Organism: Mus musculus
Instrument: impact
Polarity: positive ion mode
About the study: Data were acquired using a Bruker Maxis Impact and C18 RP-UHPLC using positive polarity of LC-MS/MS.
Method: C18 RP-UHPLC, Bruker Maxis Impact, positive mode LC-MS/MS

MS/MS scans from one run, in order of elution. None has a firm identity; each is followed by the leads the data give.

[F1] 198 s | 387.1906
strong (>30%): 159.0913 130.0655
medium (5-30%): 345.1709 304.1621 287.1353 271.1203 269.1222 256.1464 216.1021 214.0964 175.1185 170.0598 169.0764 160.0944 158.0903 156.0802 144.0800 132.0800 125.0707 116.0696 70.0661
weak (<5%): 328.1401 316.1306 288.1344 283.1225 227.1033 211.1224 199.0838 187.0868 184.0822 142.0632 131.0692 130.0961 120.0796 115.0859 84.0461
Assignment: By mass alone: 159.0913 C10H11N2+, 156.0802 C11H10N+, 144.0800 C10H10N+, 132.0800 C9H10N+, 130.0655 C9H8N+, 125.0707 C6H9N2O+.

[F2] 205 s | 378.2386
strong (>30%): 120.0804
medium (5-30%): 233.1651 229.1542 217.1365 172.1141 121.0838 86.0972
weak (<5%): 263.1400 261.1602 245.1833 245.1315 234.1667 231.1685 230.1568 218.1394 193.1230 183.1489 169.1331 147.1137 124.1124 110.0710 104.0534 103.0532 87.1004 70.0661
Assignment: [M+H]+ of C20H31N3O4; a weak lead is Phe-Leu-Val, CC(C)CC(NC(=O)C(N)Cc1ccccc1)C(=O)NC(C(=O)O)C(C)C or something close to it.
Peak assignments: 86.0972 C5H12N+ | 229.1542 C11H21N2O3+ | 233.1651 C14H21N2O+

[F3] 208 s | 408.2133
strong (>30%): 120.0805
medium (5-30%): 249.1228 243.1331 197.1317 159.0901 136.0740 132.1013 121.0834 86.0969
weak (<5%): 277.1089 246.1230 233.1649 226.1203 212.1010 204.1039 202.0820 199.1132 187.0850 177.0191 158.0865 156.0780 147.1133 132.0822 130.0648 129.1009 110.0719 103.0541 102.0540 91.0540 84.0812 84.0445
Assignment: [M+H]+ of C20H29N3O6; a weak lead is Phe-Ile-Glu, CCC(C)C(NC(=O)C(N)Cc1ccccc1)C(=O)NC(CCC(=O)O)C(=O)O or something close to it.
Peak assignments: 86.0969 C5H12N+ | 130.0648 C9H8N+ | 132.1013 C6H14NO2+ | 197.1317 C15H17+ | 243.1331 C11H19N2O4+ | 249.1228 C13H17N2O3+

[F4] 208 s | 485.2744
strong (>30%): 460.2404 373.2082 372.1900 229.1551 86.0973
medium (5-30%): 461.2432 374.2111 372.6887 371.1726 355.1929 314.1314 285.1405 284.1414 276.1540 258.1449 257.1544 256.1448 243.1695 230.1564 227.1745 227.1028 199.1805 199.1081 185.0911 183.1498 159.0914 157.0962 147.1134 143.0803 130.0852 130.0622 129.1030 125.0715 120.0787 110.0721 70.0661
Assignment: By mass alone: 159.0914 C10H11N2+.

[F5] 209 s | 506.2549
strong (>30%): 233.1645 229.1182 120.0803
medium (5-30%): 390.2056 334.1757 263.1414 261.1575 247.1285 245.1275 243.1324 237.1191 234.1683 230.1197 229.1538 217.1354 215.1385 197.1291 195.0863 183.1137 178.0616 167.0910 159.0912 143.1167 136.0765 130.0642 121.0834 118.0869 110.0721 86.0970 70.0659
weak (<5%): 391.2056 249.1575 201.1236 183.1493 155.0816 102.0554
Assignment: Tentative composition C25H41NNaO6S+. The call may need more than this one scan.
Peak assignments: 70.0659 C4H8N+ | 86.0970 C5H12N+ | 102.0554 C4H8NO2+ | 118.0869 C5H12NO2+ | 130.0642 C9H8N+ | 167.0910 C6H15O5+ | 195.0863 C7H15O6+ | 334.1757 C17H27NaO5+• | 390.2056 C20H33NNaO3S+

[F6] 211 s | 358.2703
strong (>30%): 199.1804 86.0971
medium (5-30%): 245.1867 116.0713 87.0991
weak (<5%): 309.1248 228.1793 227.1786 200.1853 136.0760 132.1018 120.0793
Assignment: Likely formula C18H35N3O4 ([M+H]+, ion C18H36N3O4+).
Chance of each structure for C18H35N3O4 [M+H]+: Leu-leu-leu, CC(C)CC(N)C(=O)NC(CC(C)C)C(=O)NC(CC(C)C)C(=O)O (0.15) | Ile-Ile-Ile, CCC(C)C(N)C(=O)NC(C(=O)NC(C(=O)O)C(C)CC)C(C)CC (0.04) | other (0.81)
Peak assignments: 86.0971 C5H12N+ | 116.0713 C5H10NO2+ | 132.1018 C6H14NO2+ | 199.1804 C11H23N2O+ | 227.1786 C17H23+

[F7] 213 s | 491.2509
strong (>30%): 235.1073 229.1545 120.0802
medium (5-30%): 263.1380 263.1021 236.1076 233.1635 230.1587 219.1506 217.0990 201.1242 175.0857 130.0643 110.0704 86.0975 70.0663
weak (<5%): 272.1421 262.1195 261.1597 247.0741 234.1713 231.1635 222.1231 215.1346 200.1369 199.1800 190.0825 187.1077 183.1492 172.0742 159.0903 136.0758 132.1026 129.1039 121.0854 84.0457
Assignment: Likely formula C24H34N4O7 ([M+H]+, ion C24H35N4O7+).
Chance of each structure for C24H34N4O7 [M+H]+: CCC(C)C(NC(=O)C1CCCN1C(=O)C(Cc1ccccc1)NC(=O)C(N)CC(=O)O)C(=O)O (in silico) (0.15) | CC(C)CC(NC(=O)C1CCCN1C(=O)C(Cc1ccccc1)NC(=O)C(N)CC(=O)O)C(=O)O (in silico) (0.06) | other (0.79)
Peak assignments: 110.0704 C5H8N3+ | 130.0643 C9H8N+ | 175.0857 C10H11N2O+ | 183.1492 C10H19N2O+ | 187.1077 C8H15N2O3+ | 199.1800 C11H23N2O+ | 222.1231 C11H16N3O2+ | 229.1545 C11H21N2O3+ | 235.1073 C12H15N2O3+ | 236.1076 C16H14NO+ | 263.1021 C13H15N2O4+ | 263.1380 C14H19N2O3+

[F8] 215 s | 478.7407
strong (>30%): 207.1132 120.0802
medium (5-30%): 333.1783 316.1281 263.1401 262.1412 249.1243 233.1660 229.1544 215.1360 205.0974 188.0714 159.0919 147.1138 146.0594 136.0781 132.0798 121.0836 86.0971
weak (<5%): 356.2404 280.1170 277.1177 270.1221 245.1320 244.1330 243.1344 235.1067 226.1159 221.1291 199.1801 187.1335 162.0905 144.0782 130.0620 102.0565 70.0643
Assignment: By mass alone: 159.0919 C10H11N2+, 146.0594 C9H8NO+.

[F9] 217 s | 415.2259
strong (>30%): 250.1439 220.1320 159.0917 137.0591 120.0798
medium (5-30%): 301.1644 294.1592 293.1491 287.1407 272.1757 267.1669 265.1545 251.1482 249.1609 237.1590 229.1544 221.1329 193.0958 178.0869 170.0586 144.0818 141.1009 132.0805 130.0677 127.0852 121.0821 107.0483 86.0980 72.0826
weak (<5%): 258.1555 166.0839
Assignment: By mass alone: 159.0917 C10H11N2+, 132.0805 C9H10N+.

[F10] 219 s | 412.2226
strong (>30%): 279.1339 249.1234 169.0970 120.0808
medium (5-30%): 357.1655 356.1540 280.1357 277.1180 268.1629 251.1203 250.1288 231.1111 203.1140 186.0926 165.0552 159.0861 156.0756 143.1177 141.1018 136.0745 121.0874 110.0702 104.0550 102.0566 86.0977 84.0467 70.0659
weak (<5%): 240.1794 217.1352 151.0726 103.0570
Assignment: Likely formula C23H29N3O4 ([M+H]+, ion C23H30N3O4+). This scan alone may not settle the call.
Chance of each structure for C23H29N3O4 [M+H]+: Phe-Val-Phe, CC(C)C(NC(=O)C(N)Cc1ccccc1)C(=O)NC(Cc1ccccc1)C(=O)O (0.08) | Val-Phe-Phe, CC(C)C(N)C(=O)NC(Cc1ccccc1)C(=O)NC(Cc1ccccc1)C(=O)O (0.05) | other (0.87)
Peak assignments: 70.0659 C4H8N+ | 110.0702 C5H8N3+ | 136.0745 C8H10NO+ | 141.1018 C7H13N2O+ | 143.1177 C7H15N2O+ | 156.0756 C6H10N3O2+ | 165.0552 C9H9O3+ | 169.0970 C8H13N2O2+ | 249.1234 C13H17N2O3+ | 277.1180 C14H17N2O4+ | 279.1339 C14H19N2O4+

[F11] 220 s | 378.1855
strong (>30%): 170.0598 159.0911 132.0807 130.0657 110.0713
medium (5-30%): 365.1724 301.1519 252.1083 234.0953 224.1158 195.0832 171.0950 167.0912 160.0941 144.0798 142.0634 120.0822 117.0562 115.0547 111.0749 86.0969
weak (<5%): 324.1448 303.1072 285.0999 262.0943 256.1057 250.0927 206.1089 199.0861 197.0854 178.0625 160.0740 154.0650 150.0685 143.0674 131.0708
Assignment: By mass alone: 167.0912 C6H15O5+, 159.0911 C10H11N2+, 132.0807 C9H10N+, 110.0713 C5H8N3+.

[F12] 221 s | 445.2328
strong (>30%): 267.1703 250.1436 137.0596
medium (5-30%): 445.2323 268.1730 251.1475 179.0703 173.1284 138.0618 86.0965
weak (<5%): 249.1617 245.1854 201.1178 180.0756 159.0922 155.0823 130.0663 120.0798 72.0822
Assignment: Tentatively JBIR-94, COc1cc(CCC(=O)NCCCCNC(=O)CCc2ccc(O)c(OC)c2)ccc1O (C24H32N2O6, [M+H]+). Likely class: Phenols.
Chance of each structure for C24H32N2O6 [M+H]+: JBIR-94, COc1cc(CCC(=O)NCCCCNC(=O)CCc2ccc(O)c(OC)c2)ccc1O (0.67) | other (0.33)
Peak assignments: 86.0965 C5H12N+ | 137.0596 C8H9O2+ | 173.1284 C8H17N2O2+ | 179.0703 C10H11O3+ | 250.1436 C14H20NO3+ | 267.1703 C14H23N2O3+ | 445.2323 precursor

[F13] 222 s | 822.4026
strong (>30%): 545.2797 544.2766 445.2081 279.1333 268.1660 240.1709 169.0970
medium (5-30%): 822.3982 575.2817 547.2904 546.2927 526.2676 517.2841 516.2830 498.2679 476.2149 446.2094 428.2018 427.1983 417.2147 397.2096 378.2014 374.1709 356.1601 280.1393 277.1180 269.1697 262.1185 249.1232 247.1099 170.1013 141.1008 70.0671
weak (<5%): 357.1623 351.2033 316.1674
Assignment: Likely formula C41H55N7O11 ([M+H]+, ion C41H56N7O11+). Likely class: Carboxylic acids and derivatives.
Peak assignments: 169.0970 C8H13N2O2+ | 240.1709 C12H22N3O2+ | 249.1232 C13H17N2O3+ | 262.1185 C13H16N3O3+ | 268.1660 C13H22N3O3+ | 277.1180 C14H17N2O4+ | 279.1333 C14H19N2O4+ | 378.2014 C19H28N3O5+ | 445.2081 C22H29N4O6+ | 544.2766 C27H38N5O7+ | 575.2817 C27H39N6O8+ | 822.3982 precursor

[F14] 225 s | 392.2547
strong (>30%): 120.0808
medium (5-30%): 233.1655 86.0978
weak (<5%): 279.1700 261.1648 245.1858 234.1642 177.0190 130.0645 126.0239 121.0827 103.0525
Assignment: [M+H]+ of C21H33N3O4; a weak lead is Phe-Leu-Ile, CCC(C)C(NC(=O)C(CC(C)C)NC(=O)C(N)Cc1ccccc1)C(=O)O or something close to it. Likely class: Polypeptides.
Peak assignments: 130.0645 C9H8N+ | 233.1655 C14H21N2O+ | 279.1700 C15H23N2O3+

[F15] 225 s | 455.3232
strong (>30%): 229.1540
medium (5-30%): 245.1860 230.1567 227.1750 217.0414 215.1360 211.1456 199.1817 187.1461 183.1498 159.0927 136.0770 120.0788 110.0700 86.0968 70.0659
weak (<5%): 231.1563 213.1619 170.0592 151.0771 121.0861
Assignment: Ion formula C23H43N4O5+; adduct and structure open. This scan alone may not settle the call.
Peak assignments: 70.0659 C4H8N+ | 86.0968 C5H12N+ | 121.0861 C5H13O3+ | 170.0592 C11H8NO+ | 183.1498 C10H19N2O+ | 227.1750 C12H23N2O2+ | 229.1540 C11H21N2O3+ | 245.1860 C12H25N2O3+

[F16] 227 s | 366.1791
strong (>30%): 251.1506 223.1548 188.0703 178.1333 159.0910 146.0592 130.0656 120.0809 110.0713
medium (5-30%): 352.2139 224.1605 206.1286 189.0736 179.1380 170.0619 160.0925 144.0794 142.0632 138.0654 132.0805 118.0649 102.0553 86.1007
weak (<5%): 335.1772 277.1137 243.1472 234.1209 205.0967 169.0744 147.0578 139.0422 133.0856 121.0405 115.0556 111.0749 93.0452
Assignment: By mass alone: 159.0910 C10H11N2+, 138.0654 C6H8N3O+, 132.0805 C9H10N+, 118.0649 C8H8N+, 110.0713 C5H8N3+, 102.0553 C4H8NO2+.
